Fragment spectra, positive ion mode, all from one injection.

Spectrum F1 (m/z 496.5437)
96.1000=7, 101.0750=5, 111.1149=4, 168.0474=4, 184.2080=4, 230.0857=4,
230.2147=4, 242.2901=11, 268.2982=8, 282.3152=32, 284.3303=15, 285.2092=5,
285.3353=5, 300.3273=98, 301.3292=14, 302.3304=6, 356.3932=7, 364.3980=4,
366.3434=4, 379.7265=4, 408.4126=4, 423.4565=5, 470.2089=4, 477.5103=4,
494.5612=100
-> The ion is C33H70NO+. Eluted at 11.2 min.

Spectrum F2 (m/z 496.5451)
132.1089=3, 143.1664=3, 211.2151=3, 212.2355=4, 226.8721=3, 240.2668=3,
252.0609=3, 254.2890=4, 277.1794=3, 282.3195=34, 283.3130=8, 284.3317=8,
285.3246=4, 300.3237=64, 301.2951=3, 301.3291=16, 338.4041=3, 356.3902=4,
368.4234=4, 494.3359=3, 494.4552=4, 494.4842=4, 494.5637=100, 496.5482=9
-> Ion formula probably C33H70NO+. A better scan would help confirm this. Much of the strong signal is not assigned to this ion. Eluted at 11.3 min.

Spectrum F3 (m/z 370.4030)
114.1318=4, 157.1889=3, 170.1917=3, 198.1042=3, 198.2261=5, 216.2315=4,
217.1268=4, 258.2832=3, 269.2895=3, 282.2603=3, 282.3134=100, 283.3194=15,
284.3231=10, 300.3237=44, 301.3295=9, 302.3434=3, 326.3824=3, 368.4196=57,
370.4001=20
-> Ion formula probably C24H52NO+. A better scan would help confirm this. Eluted at 11.3 min.

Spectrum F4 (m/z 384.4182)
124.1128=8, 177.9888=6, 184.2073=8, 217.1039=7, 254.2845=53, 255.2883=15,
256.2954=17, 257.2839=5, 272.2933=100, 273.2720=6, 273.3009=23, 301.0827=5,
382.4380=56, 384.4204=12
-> Ion formula probably C25H54NO+. Eluted at 11.7 min.

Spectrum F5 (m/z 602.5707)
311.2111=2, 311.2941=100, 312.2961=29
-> Candidate ion formulas, none certain: C36H76NO5+, score 0.40. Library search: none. Eluted at 11.4 min.

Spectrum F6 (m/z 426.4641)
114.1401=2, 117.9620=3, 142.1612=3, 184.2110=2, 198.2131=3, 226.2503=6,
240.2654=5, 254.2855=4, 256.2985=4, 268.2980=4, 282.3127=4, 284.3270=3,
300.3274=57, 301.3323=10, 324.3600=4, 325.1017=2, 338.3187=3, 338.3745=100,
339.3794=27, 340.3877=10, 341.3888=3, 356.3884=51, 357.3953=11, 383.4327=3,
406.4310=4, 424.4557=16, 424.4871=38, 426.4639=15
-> Ion formula probably C28H60NO+. A better scan would help confirm this. Much of the strong signal is not assigned to this ion. Eluted at 11.7 min.

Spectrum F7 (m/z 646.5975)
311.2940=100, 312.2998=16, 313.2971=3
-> Candidate ion formulas, none certain: C38H80NO6+, score 0.34. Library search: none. Eluted at 11.2 min.

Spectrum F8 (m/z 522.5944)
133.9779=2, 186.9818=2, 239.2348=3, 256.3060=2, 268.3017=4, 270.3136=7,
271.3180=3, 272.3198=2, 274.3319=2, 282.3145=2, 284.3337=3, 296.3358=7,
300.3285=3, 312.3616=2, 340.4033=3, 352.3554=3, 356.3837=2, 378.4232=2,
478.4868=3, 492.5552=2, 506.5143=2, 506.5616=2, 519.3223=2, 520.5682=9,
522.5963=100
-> The ion is C36H76N+. A better scan would help confirm this. Eluted at 11.4 min.

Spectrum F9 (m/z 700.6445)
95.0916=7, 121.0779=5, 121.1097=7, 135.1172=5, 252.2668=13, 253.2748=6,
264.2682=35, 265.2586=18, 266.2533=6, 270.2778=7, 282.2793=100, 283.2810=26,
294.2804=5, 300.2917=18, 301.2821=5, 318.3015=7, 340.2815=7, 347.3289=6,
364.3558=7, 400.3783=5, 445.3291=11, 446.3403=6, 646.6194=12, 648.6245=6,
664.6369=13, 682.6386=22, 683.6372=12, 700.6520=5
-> Likely formula C42H85NO6 ([M+H]+, ion C42H86NO6+). Likely class: Sphingolipids. Confidence 0.75. Eluted at 11.5 min.
Fragment ions: 135.1172 C10H15+ | 264.2682 C18H34N+ | 282.2793 C18H36NO+ | 294.2804 C19H36NO+ | 300.2917 C18H38NO2+ | 318.3015 C18H40NO3+ | 400.3783 C24H50NO3+ | 646.6194 C42H80NO3+ loss of 3 H2O | 682.6386 C42H84NO5+ loss of H2O | 700.6520 C42H86NO6+ (precursor)

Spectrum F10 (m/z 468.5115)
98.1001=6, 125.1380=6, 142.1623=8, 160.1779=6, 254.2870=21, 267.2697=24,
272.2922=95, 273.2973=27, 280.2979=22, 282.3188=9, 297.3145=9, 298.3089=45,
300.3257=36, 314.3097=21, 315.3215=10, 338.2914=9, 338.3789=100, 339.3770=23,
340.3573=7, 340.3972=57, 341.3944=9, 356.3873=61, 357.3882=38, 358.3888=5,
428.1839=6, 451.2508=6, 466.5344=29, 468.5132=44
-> The ion is C31H66NO+. A better scan would help confirm this. Eluted at 11.2 min.

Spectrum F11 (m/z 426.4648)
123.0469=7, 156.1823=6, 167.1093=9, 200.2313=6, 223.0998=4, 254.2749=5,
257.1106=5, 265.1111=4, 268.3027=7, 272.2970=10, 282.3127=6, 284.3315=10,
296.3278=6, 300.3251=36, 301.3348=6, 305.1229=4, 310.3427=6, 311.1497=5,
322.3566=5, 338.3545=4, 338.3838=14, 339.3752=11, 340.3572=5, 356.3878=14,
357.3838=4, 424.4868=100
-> Ion formula probably C28H60NO+. A better scan would help confirm this. Much of the strong signal is not assigned to this ion. Eluted at 11.6 min.

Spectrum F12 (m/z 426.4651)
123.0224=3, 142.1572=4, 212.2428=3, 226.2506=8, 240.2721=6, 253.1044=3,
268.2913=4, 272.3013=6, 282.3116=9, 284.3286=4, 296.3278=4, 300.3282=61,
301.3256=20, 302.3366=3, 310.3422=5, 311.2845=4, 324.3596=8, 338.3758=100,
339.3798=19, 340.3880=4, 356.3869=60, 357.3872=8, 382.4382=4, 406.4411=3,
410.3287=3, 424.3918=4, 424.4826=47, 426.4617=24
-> Ion formula probably C28H60NO+. A better scan would help confirm this. Eluted at 11.7 min.

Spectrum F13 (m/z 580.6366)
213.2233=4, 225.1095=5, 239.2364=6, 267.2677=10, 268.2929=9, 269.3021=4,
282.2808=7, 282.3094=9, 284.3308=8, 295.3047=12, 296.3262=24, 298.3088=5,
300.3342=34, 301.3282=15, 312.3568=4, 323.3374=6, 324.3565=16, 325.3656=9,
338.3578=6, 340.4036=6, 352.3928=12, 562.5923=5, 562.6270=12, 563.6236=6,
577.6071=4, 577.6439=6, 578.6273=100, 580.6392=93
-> Ion formula probably C39H82NO+. Eluted at 11.6 min.

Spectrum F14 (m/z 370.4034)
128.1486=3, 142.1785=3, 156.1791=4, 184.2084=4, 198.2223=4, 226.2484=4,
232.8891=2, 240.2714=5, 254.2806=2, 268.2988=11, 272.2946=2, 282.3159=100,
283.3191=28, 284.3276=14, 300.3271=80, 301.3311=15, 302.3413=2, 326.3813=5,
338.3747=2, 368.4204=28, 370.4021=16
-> Ion formula probably C24H52NO+. A better scan would help confirm this. Confidence 0.83. Eluted at 11.3 min.
Fragment ions: 198.2223 C13H28N+ | 240.2714 C16H34N+ | 282.3159 C19H40N+ loss of C5H12O | 300.3271 C19H42NO+ loss of C5H10 | 326.3813 C22H48N+ loss of C2H4O | 370.4021 C24H52NO+ (precursor)

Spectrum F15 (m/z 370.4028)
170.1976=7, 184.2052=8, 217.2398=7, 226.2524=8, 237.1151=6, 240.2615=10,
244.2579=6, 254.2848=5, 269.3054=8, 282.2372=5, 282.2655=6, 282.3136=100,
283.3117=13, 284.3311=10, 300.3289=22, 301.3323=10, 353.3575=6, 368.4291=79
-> The ion is C24H52NO+. A better scan would help confirm this. Eluted at 11.3 min.

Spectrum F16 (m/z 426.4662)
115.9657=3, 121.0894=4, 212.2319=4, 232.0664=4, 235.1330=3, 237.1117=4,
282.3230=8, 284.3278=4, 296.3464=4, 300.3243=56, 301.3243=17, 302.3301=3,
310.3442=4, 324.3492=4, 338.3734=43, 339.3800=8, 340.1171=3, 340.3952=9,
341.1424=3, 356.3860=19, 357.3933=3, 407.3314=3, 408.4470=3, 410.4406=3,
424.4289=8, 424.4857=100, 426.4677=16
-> Ion formula probably C28H60NO+. A better scan would help confirm this. Much of the strong signal is not assigned to this ion. Eluted at 11.6 min.

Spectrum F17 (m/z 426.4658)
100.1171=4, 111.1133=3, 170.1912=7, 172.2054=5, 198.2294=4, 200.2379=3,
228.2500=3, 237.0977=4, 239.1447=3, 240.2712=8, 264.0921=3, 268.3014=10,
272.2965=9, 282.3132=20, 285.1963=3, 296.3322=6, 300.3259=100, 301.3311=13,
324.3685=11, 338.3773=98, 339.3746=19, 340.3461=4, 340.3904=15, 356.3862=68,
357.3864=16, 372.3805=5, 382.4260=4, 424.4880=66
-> Ion formula probably C28H60NO+. A better scan would help confirm this. Eluted at 11.7 min.

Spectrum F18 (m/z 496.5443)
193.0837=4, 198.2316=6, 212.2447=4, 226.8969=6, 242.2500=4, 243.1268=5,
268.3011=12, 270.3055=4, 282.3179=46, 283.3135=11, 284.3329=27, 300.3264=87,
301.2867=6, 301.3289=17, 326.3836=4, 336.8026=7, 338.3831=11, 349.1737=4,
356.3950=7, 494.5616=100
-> The ion is C33H70NO+. Confidence 1.00. Eluted at 11.2 min.
Fragment ions: 242.2500 C15H32NO+ | 268.3011 C18H38N+ | 282.3179 C19H40N+ | 284.3329 C19H42N+ | 300.3264 C19H42NO+

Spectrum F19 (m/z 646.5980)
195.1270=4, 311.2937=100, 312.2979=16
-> Candidate ion formulas, none certain: C38H80NO6+, score 0.21. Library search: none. Eluted at 11.2 min.

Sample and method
Sample origin: Trachymyrmex septentrionalis
Mass spectrometer: impact
Preparation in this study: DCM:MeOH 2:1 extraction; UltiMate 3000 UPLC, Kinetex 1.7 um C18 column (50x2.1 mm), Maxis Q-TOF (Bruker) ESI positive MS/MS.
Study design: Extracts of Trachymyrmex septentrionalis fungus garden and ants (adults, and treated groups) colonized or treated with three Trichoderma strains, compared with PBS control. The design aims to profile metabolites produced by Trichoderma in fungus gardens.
Extract: dichloromethane-methanol 2:1
Treatment: Trichoderma sp. JKS1884
Title: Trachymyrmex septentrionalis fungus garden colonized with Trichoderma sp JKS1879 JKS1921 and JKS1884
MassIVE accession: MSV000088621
